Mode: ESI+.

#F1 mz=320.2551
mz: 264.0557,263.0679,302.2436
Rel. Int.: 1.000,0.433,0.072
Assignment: Composition C18H35NNaO2+; not identified further. Another ion of the same compound would help confirm this. tR 13.5 min.

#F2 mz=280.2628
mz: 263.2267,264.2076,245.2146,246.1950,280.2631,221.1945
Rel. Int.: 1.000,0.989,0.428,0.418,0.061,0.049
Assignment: Composition C18H34NO+; not identified further. This scan alone may not settle the call. tR 13.6 min.

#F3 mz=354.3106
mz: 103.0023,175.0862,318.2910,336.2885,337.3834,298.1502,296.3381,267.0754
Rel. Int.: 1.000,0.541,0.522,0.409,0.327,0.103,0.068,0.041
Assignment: Likely siloxane background ion. This scan alone may not settle the call. tR 13.6 min.

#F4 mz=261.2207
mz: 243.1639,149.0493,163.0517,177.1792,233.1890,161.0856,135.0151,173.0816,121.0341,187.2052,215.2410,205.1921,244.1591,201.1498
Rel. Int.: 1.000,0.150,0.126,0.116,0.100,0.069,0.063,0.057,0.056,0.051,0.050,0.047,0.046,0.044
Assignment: Composition C18H29O+; not identified further. This scan alone may not settle the call. Much of the strong signal is not assigned to this ion. tR 13.7 min.

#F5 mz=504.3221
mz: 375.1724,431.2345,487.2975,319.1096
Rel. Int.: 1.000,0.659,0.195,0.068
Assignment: Tentative composition C29H47NO4P+. tR 13.7 min.
Peaks: 319.1096 = C17H20O4P+; 375.1724 = C21H28O4P+; 431.2345 = C25H36O4P+; 487.2975 = C29H44O4P+
Ranked candidates for C29H43O4P [M+NH4]+: 0.47 CC(C)(C)c1cc2c(c(C(C)(C)C)c1)OP(=O)(O)Oc1c(cc(C(C)(C)C)cc1C(C)(C)C)C2; 0.53 not listed

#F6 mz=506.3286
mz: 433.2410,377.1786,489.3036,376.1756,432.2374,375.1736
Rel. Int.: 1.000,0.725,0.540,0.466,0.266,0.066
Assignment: Mass differences fit NH3 to 489.3036. Formula candidates: C29H48NO4S+ 0.71; C23H49NNaO9+ 0.15. If C29H48NO4S+: assigned ions: 489.3036 C29H45O4S+, 433.2410 C25H37O4S+, 377.1786 C21H29O4S+. tR 13.7 min.

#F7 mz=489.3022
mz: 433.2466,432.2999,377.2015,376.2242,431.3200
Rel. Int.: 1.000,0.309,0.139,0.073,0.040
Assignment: Tentative composition C29H44O4P+. The selected precursor is its M+2 isotope peak. tR 13.8 min.

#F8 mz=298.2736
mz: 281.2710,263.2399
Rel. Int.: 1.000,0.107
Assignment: Tentatively the lipid SPB 18:2;O2 (C18H35NO2, [M+H]+). tR 14.1 min.

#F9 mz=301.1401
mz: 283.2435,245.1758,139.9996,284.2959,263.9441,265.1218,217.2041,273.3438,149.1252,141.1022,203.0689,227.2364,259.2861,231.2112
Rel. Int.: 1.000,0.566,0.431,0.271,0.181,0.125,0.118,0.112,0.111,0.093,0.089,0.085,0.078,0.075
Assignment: Tentative composition C16H22NaO4+. This scan alone may not settle the call. Much of the strong signal is not assigned to this ion. tR 14.1 min.

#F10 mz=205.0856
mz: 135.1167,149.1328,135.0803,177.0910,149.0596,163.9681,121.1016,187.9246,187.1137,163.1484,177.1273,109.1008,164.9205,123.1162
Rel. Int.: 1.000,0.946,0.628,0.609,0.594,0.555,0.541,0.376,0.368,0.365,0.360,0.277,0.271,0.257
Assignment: Composition C12H13O3+; not identified further. This scan alone may not settle the call. tR 14.1 min.

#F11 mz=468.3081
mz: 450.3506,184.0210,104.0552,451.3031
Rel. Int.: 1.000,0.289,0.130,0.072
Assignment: Composition C22H47NO7P+; not identified further. This scan alone may not settle the call. Much of the strong signal is not assigned to this ion. tR 14.2 min.

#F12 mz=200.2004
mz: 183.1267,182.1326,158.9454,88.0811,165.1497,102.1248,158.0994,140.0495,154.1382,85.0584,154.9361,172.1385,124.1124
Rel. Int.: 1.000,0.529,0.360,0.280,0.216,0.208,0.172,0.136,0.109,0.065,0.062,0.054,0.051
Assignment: Tentative composition C12H26NO+. Much of the strong signal is not assigned to this ion. tR 14.3 min.

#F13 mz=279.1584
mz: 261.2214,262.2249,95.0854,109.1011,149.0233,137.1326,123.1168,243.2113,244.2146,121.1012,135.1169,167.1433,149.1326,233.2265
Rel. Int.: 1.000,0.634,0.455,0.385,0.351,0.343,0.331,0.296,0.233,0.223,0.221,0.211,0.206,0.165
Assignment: Likely formula C16H22O4 ([M+H]+, ion C16H23O4+). Likely class: Benzene and substituted derivatives. tR 14.4 min.
Peaks: 95.0854 = C7H11+; 109.1011 = C8H13+; 121.1012 = C9H13+; 123.1168 = C9H15+; 135.1169 = C10H15+; 137.1326 = C10H17+; 149.0233 = C8H5O3+; 149.1326 = C11H17+; 167.1433 = C11H19O+
Ranked candidates for C16H22O4 [M+H]+: 0.14 Dibutyl phthalate, CCCCOC(=O)c1ccccc1C(=O)OCCCC; 0.11 Diisobutyl phthalate, CC(C)COC(=O)c1ccccc1C(=O)OCC(C)C; 0.04 MEHP, CCCCC(CC)COC(=O)c1ccccc1C(=O)O; 0.03 Octyl hydrogen phthalate, CCCCCCCCOC(=O)c1ccccc1C(=O)O; 0.68 not listed

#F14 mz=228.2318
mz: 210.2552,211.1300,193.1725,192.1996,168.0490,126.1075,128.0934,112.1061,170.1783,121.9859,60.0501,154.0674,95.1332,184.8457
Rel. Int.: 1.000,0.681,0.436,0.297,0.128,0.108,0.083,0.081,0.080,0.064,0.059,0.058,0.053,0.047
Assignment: Tentative composition C14H30NO+. This scan alone may not settle the call. Much of the strong signal is not assigned to this ion. tR 14.5 min.

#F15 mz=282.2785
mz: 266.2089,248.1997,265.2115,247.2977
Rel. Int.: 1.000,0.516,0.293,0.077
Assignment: Tentative composition C18H36NO+. Much of the strong signal is not assigned to this ion. tR 14.6 min.

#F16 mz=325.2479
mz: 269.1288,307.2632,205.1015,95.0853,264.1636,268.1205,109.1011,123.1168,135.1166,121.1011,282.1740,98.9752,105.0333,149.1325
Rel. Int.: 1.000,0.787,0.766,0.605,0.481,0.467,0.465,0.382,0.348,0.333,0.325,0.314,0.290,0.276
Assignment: Tentative composition C18H33N2O3+. This scan alone may not settle the call. tR 14.6 min.

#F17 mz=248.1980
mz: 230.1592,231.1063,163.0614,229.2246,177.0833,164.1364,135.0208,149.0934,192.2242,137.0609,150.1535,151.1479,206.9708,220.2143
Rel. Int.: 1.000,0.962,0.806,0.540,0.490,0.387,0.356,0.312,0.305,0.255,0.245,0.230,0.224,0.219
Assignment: Tentative composition C14H27NNaO+. Another ion of the same compound would help confirm this. Much of the strong signal is not assigned to this ion. tR 14.7 min.

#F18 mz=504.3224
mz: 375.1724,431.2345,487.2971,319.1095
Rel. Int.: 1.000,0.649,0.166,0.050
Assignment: Tentative composition C29H47NO4P+. tR 14.8 min.
Peaks: 319.1095 = C17H20O4P+; 375.1724 = C21H28O4P+; 431.2345 = C25H36O4P+; 487.2971 = C29H44O4P+
Ranked candidates for C29H43O4P [M+NH4]+: 0.47 CC(C)(C)c1cc2c(c(C(C)(C)C)c1)OP(=O)(O)Oc1c(cc(C(C)(C)C)cc1C(C)(C)C)C2; 0.53 not listed

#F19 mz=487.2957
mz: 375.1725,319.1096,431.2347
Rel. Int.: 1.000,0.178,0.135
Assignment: Tentatively CC(C)(C)c1cc2c(c(C(C)(C)C)c1)OP(=O)(O)Oc1c(cc(C(C)(C)C)cc1C(C)(C)C)C2 (C29H43O4P, [M+H]+). Likely class: Organic phosphoric acids and derivatives. tR 14.8 min.
Peaks: 319.1096 = C17H20O4P+; 375.1725 = C21H28O4P+; 431.2347 = C25H36O4P+
Ranked candidates for C29H43O4P [M+H]+: 0.53 CC(C)(C)c1cc2c(c(C(C)(C)C)c1)OP(=O)(O)Oc1c(cc(C(C)(C)C)cc1C(C)(C)C)C2; 0.04 CC(C)(C)c1ccc2c(C(C)(C)C)c1Cc1c(C(C)(C)C)ccc(c1C(C)(C)C)OP(=O)(O)O2; 0.04 COP1(=O)Oc2c(cc(C(C)(C)C)cc2C(C)(C)C)-c2cc(C(C)(C)C)cc(C(C)(C)C)c2O1; 0.04 CC(C)(C)c1cc2c(c(C(C)(C)C)c1)Cc1c(cc(C(C)(C)C)cc1C(C)(C)C)OP(=O)(O)O2; 0.35 not listed

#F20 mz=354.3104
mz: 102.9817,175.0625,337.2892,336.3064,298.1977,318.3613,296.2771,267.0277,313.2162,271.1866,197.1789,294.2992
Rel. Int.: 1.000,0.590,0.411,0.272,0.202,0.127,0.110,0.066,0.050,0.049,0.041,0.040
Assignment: Likely siloxane background ion. This scan alone may not settle the call. tR 14.9 min.

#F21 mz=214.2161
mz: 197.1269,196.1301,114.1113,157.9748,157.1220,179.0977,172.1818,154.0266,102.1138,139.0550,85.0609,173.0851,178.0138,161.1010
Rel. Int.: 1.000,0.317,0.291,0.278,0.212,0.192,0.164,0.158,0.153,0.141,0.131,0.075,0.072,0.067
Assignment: Tentative composition C13H28NO+. This scan alone may not settle the call. Much of the strong signal is not assigned to this ion. tR 14.9 min.

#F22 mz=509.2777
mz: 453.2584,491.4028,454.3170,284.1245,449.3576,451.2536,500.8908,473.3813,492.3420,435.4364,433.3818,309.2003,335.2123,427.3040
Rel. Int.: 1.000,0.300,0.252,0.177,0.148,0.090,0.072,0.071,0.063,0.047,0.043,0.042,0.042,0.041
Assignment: Tentative composition C29H43NaO4P+. Another ion of the same compound would help confirm this. tR 15.0 min.

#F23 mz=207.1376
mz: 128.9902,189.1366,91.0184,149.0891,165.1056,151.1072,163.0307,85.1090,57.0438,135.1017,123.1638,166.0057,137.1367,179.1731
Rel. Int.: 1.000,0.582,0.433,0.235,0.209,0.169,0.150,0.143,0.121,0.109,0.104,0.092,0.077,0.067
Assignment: Composition C13H19O2+; not identified further. This scan alone may not settle the call. Much of the strong signal is not assigned to this ion. tR 15.0 min.

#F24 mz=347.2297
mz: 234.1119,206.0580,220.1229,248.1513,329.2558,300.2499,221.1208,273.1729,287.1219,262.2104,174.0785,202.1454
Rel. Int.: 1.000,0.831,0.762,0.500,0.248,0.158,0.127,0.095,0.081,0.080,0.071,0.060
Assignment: Tentative composition C18H32N2NaO3+. Another ion of the same compound would help confirm this. tR 15.0 min.

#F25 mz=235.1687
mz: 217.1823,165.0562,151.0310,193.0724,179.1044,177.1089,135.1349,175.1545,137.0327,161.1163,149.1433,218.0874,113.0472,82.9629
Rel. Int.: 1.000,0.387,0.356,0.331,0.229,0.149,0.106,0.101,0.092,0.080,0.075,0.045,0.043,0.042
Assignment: Composition C15H23O2+; not identified further. This scan alone may not settle the call. Much of the strong signal is not assigned to this ion. tR 15.0 min.

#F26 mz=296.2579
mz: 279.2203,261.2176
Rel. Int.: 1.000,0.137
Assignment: Composition C18H34NO2+; not identified further. This scan alone may not settle the call. tR 15.1 min.

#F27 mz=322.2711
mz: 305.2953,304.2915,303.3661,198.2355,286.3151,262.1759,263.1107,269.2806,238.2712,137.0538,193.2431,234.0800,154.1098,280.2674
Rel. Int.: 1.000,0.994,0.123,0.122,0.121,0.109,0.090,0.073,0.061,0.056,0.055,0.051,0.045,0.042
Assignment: Composition C18H37NNaO2+; not identified further. Another ion of the same compound would help confirm this. tR 15.2 min.

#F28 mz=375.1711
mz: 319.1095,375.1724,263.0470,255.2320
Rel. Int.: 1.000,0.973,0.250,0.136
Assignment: Mass differences fit C4H8 to 319.1095. Formula candidates: C21H28O4P+ 0.41. tR 15.2 min.

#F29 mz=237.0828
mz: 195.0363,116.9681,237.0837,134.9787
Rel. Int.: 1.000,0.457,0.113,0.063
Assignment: Probably not a sample metabolite as such: calcium adduct ion, CaC8H21O3S+. tR 15.3 min.

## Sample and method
Sample origin: Homo sapiens
Instrument: LTQ Orbitrap Velos
Sample metadata: time: 12 hours; material: Calu-3 2B4 cells; method: lipidomics, positive mode; treatment: mock infection
Project: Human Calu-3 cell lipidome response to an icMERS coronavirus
